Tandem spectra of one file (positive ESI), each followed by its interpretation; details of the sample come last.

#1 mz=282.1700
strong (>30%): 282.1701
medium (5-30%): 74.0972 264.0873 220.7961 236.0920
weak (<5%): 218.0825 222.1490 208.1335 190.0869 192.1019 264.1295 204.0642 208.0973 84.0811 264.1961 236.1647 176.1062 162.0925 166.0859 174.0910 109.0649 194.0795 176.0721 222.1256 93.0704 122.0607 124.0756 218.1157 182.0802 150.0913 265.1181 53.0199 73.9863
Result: Losses from the precursor: CH2O2 to 236.1647, C2H4O2 to 222.1490. C15H24NO4+; most likely C15H23NO4 as [M+H]+. No structure assigned. Retention time: 95 s.

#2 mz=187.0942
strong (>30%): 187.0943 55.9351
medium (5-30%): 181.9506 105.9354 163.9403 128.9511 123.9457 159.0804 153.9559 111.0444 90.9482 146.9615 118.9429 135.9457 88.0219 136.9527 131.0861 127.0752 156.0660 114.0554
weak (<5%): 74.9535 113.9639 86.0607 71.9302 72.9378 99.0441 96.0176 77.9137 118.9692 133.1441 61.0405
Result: Composition C7H16NaO4+; not identified further. Another ion of the same compound would help confirm this. Some main peaks are unassigned, so the spectrum may be mixed. Retention time: 95 s.

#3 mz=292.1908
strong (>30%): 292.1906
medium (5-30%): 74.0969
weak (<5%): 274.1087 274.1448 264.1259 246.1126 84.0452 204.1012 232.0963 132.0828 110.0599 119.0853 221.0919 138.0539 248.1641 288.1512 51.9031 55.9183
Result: C17H26NO3+; most likely C17H25NO3 as [M+H]+. No structure assigned. Retention time: 98 s.

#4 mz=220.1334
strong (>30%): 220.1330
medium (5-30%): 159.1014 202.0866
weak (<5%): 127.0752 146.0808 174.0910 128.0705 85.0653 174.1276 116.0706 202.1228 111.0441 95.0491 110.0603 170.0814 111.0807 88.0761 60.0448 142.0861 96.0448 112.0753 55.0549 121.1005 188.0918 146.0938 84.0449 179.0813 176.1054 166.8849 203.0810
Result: Losses from the precursor: H2O to 202.1228, CH2O2 to 174.1276, C2H6O to 174.0910, C6H6 to 142.0861. C13H18NO2+; most likely C13H17NO2 as [M+H]+. No structure assigned. Retention time: 93 s.

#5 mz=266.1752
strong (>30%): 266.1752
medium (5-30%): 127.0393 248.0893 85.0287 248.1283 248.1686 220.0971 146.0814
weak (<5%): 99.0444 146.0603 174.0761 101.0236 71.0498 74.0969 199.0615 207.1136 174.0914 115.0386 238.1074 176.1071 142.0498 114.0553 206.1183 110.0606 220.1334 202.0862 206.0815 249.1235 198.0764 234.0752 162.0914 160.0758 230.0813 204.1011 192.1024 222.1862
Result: Losses from the precursor: CO2 to 222.1862, C2H6O to 220.1334. C15H24NO3+; most likely C15H23NO3 as [M+H]+. No structure assigned. A better scan would help confirm this. Retention time: 100 s.

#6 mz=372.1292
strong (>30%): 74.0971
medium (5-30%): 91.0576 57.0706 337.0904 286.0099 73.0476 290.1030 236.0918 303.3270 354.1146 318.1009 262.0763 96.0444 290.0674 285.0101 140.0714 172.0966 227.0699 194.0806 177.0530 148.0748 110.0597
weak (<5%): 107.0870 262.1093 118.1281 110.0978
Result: Ion formula probably C16H22NO9+. A better scan would help confirm this. Retention time: 96 s.

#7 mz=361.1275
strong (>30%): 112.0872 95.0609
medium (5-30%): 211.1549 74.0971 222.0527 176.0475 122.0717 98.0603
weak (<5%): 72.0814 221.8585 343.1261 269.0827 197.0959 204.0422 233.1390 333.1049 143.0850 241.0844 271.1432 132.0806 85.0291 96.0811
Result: Low-mass fragments fit 122.0717 C6H8N3+, 112.0872 C5H10N3+, 98.0603 C5H8NO+, 95.0609 C5H7N2+, 74.0971 C4H12N+. Formula: undetermined. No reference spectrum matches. Retention time: 101 s.

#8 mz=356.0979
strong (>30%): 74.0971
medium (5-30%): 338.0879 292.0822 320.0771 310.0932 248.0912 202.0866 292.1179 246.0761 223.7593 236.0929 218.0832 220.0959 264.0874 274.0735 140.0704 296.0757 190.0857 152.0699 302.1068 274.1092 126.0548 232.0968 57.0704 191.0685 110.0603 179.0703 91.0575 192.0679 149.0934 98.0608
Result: Losses from the precursor: H2O to 338.0879, 2 H2O to 320.0771, CH2O2 to 310.0932, CH2O2 + H2O to 292.0822. Ion formula probably C15H18NO9+. Retention time: 97 s.

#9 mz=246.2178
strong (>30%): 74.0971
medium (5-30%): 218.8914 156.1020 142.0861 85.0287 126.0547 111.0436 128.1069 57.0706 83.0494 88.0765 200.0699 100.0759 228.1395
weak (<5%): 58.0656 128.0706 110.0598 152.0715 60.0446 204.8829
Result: Low-mass fragments fit 128.1069 C7H14NO+, 100.0759 C5H10NO+. Formula: undetermined. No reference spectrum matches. Retention time: 90 s.

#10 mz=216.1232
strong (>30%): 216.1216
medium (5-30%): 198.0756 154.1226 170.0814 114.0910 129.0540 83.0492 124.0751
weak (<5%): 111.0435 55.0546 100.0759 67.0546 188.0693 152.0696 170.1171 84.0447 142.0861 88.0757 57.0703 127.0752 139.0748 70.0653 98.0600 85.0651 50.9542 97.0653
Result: Losses from the precursor: CH2O2 to 170.1171, C2H6O to 170.0814, C6H10O4 to 70.0653. Low-mass fragments fit 170.0814 C8H12NO3+, 154.1226 C9H16NO+, 100.0759 C5H10NO+, 83.0492 C5H7O+, 55.0546 C4H7+. Formula: undetermined. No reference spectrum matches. Retention time: 101 s.

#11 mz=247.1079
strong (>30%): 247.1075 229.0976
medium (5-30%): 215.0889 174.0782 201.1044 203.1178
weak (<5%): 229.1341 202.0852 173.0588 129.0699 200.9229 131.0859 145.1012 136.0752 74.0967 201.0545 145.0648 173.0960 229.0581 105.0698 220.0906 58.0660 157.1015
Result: Losses from the precursor: H2O to 229.0976, CO2 to 203.1178. Ion formula probably C13H15N2O3+. Another ion of the same compound would help confirm this. Retention time: 92 s.

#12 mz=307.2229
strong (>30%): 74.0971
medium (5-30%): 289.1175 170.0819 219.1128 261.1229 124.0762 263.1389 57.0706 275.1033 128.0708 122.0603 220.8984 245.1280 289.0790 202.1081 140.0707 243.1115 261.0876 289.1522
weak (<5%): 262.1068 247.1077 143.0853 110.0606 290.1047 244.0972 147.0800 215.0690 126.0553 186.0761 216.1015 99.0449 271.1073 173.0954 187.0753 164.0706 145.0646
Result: Low-mass fragments fit 74.0971 C4H12N+. Formula: undetermined. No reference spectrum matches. Retention time: 99 s.

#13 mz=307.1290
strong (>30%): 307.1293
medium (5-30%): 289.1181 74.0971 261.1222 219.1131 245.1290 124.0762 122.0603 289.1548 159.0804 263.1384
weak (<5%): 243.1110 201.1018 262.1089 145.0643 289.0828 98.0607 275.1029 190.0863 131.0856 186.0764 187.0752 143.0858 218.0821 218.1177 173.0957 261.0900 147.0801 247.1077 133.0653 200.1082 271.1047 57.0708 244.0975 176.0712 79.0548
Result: Losses from the precursor: H2O to 289.1181, CH4O to 275.1029, CH3NO to 262.1089, C2H4O2 to 247.1077. Ion formula probably C15H19N2O5+. Retention time: 98 s.

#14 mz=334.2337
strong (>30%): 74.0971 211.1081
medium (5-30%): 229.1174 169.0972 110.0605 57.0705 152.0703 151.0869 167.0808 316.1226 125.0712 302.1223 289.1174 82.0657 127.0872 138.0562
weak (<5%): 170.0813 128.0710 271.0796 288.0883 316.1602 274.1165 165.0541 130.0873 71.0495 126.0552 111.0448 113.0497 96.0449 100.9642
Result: Low-mass fragments fit 127.0872 C6H11N2O+, 125.0712 C6H9N2O+, 110.0605 C6H8NO+, 82.0657 C5H8N+, 74.0971 C4H12N+. Candidate ion formulas, none certain: C15H32N3O5+ (49% of fragment height). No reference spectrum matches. Retention time: 94 s.

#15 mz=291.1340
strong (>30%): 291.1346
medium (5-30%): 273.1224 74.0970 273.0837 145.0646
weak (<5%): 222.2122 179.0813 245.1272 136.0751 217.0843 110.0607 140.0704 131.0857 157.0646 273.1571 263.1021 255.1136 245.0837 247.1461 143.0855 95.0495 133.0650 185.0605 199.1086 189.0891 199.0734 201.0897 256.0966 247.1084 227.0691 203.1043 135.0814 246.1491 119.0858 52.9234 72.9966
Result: Losses from the precursor: H2O + NH3 to 256.0966, 2 H2O to 255.1136. Ion formula probably C15H19N2O4+. Retention time: 91 s.

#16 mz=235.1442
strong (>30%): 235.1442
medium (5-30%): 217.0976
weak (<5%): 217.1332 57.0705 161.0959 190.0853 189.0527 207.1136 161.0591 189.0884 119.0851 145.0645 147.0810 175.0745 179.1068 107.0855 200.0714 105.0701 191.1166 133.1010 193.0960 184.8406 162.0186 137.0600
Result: Losses from the precursor: H2O to 217.1332, C2H4 to 207.1136. Ion formula probably C13H19N2O2+. Retention time: 95 s.

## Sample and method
Source given for the study: environmental samples
MS platform: Q Exactive
Setting: CTD cast seawater
Material: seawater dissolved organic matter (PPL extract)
Method: LC-MS/MS positive mode, Q Exactive
Study: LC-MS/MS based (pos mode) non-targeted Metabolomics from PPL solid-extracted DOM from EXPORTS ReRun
Keywords: dom, EXPORTS, Marine Metabolomics
